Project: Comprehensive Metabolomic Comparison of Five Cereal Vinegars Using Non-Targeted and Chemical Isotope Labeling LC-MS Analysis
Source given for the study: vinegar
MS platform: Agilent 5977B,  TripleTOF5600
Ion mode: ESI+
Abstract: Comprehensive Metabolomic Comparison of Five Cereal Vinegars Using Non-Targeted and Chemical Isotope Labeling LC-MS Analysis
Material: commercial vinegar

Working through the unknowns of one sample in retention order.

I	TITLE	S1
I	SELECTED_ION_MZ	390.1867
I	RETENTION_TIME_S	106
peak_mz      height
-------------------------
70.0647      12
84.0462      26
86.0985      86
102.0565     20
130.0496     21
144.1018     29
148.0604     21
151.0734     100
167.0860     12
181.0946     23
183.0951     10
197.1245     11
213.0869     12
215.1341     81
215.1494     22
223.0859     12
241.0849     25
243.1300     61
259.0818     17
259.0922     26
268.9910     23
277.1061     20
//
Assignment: Ion formula probably C16H28N3O8+.

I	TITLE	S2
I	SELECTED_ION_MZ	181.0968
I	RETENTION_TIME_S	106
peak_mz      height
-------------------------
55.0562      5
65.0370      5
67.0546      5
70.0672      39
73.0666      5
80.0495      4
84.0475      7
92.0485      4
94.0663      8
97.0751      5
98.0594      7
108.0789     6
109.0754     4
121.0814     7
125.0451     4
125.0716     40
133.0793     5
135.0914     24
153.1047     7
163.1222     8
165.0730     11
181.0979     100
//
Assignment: Composition C9H13N2O2+; not identified further. May be an in-source fragment.

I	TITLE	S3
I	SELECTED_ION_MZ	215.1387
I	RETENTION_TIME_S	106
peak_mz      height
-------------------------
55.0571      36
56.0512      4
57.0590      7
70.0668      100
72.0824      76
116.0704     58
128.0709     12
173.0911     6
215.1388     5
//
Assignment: Ion formula probably C10H19N2O3+. This ion alone may not settle the call. Some main peaks are unassigned, so the spectrum may be mixed.

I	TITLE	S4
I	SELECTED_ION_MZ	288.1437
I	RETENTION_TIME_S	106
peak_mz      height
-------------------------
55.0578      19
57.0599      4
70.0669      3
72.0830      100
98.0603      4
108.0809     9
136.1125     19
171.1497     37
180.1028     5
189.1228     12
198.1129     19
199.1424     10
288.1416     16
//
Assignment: Low-mass fragments fit 136.1125 C9H14N+, 108.0809 C7H10N+. Formula: undetermined. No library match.

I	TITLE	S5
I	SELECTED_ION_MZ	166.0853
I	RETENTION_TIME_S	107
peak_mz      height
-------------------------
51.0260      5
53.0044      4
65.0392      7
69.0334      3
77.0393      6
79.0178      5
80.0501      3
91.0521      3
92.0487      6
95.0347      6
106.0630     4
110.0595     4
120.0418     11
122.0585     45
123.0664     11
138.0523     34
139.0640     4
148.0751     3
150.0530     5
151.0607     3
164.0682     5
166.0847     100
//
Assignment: Low-mass fragments fit 95.0347 C3H3N4+, 80.0501 C5H6N+, 79.0178 C5H3O+, 77.0393 C6H5+, 65.0392 C5H5+. Formula: undetermined. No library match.

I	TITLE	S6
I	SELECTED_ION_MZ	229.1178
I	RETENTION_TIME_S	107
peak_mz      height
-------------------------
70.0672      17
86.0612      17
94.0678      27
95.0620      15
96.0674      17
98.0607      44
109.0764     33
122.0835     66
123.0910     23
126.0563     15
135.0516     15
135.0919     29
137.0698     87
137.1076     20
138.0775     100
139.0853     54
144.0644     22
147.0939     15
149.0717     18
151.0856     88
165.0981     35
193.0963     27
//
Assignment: Neutral losses: 2 H2O to 193.0963. Low-mass fragments fit 137.1076 C8H13N2+, 135.0919 C8H11N2+, 126.0563 C6H8NO2+, 109.0764 C6H9N2+, 98.0607 C5H8NO+, 86.0612 C4H8NO+. Formula: undetermined. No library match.

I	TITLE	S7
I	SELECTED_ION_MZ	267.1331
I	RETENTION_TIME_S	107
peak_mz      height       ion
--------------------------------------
77.0389      10           C6H5+
91.0551      3
93.0721      6
103.0548     27           C8H7+
120.0810     100          C8H10N+
148.0770     4
162.0917     3
181.0952     3
208.1005     4
221.1328     3
249.1180     4
267.1362     12           C13H19N2O4+ precursor
//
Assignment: Likely formula C13H18N2O4 ([M+H]+, ion C13H19N2O4+). Likely class: Carboxylic acids and derivatives. (p = 0.81)

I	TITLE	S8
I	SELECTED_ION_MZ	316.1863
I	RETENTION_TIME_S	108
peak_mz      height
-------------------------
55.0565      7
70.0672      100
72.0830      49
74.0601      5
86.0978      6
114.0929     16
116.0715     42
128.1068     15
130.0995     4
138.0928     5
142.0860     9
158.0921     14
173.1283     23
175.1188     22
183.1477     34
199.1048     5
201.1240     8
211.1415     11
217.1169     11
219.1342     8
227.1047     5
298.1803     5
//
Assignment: Low-mass fragments fit 158.0921 C6H12N3O2+, 116.0715 C5H10NO2+, 74.0601 C3H8NO+. Formula: undetermined. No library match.

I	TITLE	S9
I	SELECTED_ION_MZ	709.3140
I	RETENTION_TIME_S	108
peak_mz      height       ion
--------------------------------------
84.0460      4
116.0704     37           C5H10NO2+
129.0665     13           C5H9N2O2+
203.1030     3
212.0948     3
212.1081     3
221.1226     3
227.0961     3
240.0936     23           C5H14N5O6+
319.0567     4
338.1314     11
354.1335     7
354.1548     4
354.1741     4
355.1608     100
469.1530     5
487.1567     6
709.3241     8            C30H45N8O12+ precursor
//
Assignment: Likely formula C15H22N4O6 ([2M+H]+, ion C30H45N8O12+). This ion alone may not settle the call. (p = 0.84)

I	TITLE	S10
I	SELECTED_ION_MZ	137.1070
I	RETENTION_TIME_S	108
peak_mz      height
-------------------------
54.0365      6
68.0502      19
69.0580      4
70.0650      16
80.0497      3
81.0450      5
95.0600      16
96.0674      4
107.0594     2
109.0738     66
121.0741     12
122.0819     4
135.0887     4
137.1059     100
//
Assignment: Neutral losses: C3H6 to 95.0600. Low-mass fragments fit 122.0819 C4H12NO3+, 95.0600 C5H7N2+, 81.0450 C4H5N2+, 70.0650 C4H8N+, 68.0502 C4H6N+. Often a marker: 70.0650 (proline immonium); isomers are possible. Formula: undetermined. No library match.

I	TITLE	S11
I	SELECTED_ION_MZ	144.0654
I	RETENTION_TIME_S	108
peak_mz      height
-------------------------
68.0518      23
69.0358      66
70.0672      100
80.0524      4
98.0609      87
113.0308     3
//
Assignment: Ion formula probably C6H10NO3+. This spectrum alone may not be enough to confirm it. Some main peaks are unassigned, so the spectrum may be mixed.

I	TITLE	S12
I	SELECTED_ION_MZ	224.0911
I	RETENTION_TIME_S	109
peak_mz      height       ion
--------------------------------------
65.0411      11
68.0501      10           C4H6N+
87.0453      30           C4H7O2+
92.0507      16           C6H6N+
95.0256      9
96.0453      65           C5H6NO+
120.0433     28
122.0599     13           C7H8NO+
135.0295     10
136.0757     10           C8H10NO+
137.0764     10
138.0544     100          C7H8NO2+
160.0733     10
162.0593     11
162.0937     12
164.0713     19           C9H10NO2+
178.0760     57
192.0000     28
206.0851     22
206.1203     9
208.0335     38
224.0920     28           C11H14NO4+ precursor
//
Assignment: Ion formula probably C11H14NO4+. This spectrum alone may not be enough to confirm it. (p = 0.69)

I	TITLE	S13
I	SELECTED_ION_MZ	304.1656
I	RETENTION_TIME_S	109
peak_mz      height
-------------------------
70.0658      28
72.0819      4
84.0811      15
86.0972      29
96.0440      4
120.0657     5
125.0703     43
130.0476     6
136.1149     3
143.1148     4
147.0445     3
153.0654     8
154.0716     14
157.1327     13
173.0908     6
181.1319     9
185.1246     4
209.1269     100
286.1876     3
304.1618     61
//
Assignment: Low-mass fragments fit 120.0657 C4H10NO3+, 86.0972 C5H12N+, 84.0811 C5H10N+, 70.0658 C4H8N+. Often a marker: 86.0972 (leucine or isoleucine immonium), 70.0658 (proline immonium); isomers are possible. Formula: undetermined. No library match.

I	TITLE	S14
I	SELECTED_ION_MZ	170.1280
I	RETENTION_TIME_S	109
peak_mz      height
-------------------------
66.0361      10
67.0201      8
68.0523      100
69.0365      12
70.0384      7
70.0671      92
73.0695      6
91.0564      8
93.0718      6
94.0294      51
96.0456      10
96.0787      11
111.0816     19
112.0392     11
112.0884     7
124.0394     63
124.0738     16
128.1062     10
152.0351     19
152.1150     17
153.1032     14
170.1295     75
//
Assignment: Likely formula C8H15N3O ([M+H]+, ion C8H16N3O+). Some main peaks are unassigned, so the spectrum may be mixed.

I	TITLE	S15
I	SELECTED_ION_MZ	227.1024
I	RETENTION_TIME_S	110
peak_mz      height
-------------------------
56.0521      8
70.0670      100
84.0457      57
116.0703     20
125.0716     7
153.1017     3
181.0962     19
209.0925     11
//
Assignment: Composition C10H15N2O4+; not identified further.

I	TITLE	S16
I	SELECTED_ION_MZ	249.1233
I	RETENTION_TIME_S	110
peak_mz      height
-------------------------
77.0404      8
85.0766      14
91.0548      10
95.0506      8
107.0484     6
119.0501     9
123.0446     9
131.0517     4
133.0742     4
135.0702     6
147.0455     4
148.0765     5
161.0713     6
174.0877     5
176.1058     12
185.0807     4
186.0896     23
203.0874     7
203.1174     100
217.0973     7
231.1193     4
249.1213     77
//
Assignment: Neutral losses: CH2O2 to 203.1174. Tentative formulas, best first: C13H17N2O3+ (score 0.94, explains 56%). If right, neutral C13H16N2O3, [M+H]+. If C13H17N2O3+: peaks explained: 217.0973 C12H13N2O2+, 203.1174 C12H15N2O+, 161.0713 C9H9N2O+, 148.0765 C9H10NO+, 123.0446 C7H7O2+, 119.0501 C8H7O+, 107.0484 C7H7O+, 91.0548 C7H7+, 85.0766 C4H9N2+. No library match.

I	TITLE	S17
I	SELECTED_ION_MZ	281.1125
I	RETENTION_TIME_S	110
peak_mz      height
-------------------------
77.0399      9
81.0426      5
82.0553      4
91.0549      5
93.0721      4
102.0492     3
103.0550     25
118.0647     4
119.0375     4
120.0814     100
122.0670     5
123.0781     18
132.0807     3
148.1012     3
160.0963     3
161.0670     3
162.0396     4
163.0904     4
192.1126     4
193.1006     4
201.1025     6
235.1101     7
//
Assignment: Low-mass fragments fit 120.0814 C8H10N+, 103.0550 C8H7+, 91.0549 C7H7+. Often a marker: 120.0814 (phenylalanine immonium); isomers are possible. Formula: undetermined. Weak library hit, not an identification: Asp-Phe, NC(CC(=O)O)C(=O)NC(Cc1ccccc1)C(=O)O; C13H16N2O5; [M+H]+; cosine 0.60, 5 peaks.

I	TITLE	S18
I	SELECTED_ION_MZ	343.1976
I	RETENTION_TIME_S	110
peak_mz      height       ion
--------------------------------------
55.0573      4
70.0668      29
72.0828      31
116.0713     71           C5H10NO2+
127.0854     6
143.1171     16           C7H15N2O+
155.0801     4
171.1124     20           C8H15N2O2+
173.0920     100          C7H13N2O3+
199.1068     3
228.1308     9
244.1270     10
254.1105     5
343.1952     5            C15H27N4O5+ precursor
//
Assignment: Ion formula probably C15H27N4O5+. This spectrum alone may not be enough to confirm it. (p = 0.69)

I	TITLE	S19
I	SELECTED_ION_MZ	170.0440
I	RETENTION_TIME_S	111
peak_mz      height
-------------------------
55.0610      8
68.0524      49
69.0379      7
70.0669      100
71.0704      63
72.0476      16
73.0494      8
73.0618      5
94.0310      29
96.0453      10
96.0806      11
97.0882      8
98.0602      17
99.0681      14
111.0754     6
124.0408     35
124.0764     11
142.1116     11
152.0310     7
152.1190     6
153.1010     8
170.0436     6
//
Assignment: Low-mass fragments fit 96.0453 C5H6NO+. Formula: undetermined. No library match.

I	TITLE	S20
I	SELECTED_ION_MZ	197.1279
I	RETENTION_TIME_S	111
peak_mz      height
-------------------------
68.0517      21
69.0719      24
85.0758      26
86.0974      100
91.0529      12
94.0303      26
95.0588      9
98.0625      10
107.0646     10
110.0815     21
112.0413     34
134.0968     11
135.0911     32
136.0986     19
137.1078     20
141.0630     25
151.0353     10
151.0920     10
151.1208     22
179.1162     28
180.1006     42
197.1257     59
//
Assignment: Neutral losses: C2H4O2 to 137.1078. Low-mass fragments fit 137.1078 C8H13N2+, 134.0968 C9H12N+, 86.0974 C5H12N+, 85.0758 C4H9N2+. Often a marker: 86.0974 (leucine or isoleucine immonium); isomers are possible. Formula: undetermined. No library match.

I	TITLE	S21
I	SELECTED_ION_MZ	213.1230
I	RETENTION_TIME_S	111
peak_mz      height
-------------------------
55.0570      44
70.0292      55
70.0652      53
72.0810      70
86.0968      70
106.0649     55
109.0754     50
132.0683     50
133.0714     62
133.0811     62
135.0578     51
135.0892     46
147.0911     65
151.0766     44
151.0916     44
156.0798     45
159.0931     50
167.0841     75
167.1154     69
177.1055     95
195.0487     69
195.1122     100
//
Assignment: Neutral losses: H2O to 195.1122, 3 H2O to 159.0931. Low-mass fragments fit 151.0766 C9H11O2+, 106.0649 C7H8N+, 86.0968 C5H12N+, 72.0810 C4H10N+, 70.0652 C4H8N+, 70.0292 C3H4NO+. Often a marker: 86.0968 (leucine or isoleucine immonium), 70.0652 (proline immonium); isomers are possible. Formula: undetermined. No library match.

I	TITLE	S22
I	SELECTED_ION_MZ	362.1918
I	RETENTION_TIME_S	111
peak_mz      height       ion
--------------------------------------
72.0805      28           C4H10N+
86.0971      79           C5H12N+
129.0977     25
135.0420     31           C6H5N3O+•
151.0812     24
155.1164     34
162.0527     38
162.0943     25
167.0701     24           C9H11O3+
178.0887     38
185.0919     24           C8H13N2O3+
197.0960     28           C14H13O+
201.1214     98
213.0847     45
215.1375     58
230.1182     30           C14H16NO2+
231.0959     100
243.1385     44           C14H17N3O+•
265.0882     25
344.1031     28
344.1576     83           C15H24N2O7+•
362.1956     29           C15H28N3O7+ precursor
//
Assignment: Ion formula probably C15H28N3O7+. (p = 0.57).
Structure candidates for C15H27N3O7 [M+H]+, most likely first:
- Leu-Glu-Thr, CC(C)CC(N)C(=O)NC(CCC(=O)O)C(=O)NC(C(=O)O)C(C)O 0.08
- Leu-Thr-Glu, CC(C)CC(N)C(=O)NC(C(=O)NC(CCC(=O)O)C(=O)O)C(C)O 0.06
- Ile-Glu-Thr, CCC(C)C(N)C(=O)NC(CCC(=O)O)C(=O)NC(C(=O)O)C(C)O 0.06
- CC(C)CC(N)C(=O)NC(CCC(=O)O)C(=O)NC(CCO)C(=O)O (in silico) 0.03
- other 0.77
